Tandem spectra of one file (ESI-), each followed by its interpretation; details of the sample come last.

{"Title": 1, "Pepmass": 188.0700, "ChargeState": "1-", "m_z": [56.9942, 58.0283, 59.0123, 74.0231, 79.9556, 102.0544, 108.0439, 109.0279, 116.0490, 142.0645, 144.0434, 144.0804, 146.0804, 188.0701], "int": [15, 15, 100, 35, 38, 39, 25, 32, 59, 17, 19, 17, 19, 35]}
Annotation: Mass differences fit CO2 to 144.0804, CH2O2 to 142.0645. RT = 3.2 min Energy setting: 35.

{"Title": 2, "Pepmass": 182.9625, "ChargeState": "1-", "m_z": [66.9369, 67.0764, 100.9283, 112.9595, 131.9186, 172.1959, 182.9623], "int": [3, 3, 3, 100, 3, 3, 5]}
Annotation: Likely inorganic or metal-containing ion. RT = 9.8 min Energy setting: 35.

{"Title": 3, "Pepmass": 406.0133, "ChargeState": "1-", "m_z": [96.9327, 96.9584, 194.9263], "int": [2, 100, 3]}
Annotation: Likely inorganic or metal-containing ion. RT = 10.6 min Energy setting: 35.

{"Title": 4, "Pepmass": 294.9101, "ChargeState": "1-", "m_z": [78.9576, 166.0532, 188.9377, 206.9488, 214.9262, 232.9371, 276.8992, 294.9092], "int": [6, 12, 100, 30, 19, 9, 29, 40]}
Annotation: Likely inorganic or metal-containing ion. RT = 22.5 min Energy setting: 35.

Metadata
Organism: Mus musculus
Acquired on: Thermo Q Exactive Orbitrap
Preparation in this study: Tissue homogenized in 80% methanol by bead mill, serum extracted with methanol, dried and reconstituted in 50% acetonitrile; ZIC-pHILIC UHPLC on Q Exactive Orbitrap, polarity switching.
This injection: treatment: 13C-glucose infusion of dam for 3 hours; time: embryonic day 10; health: normal pregnancy (euglycemic); genotype: wild type dam; material: maternal serum
Dataset: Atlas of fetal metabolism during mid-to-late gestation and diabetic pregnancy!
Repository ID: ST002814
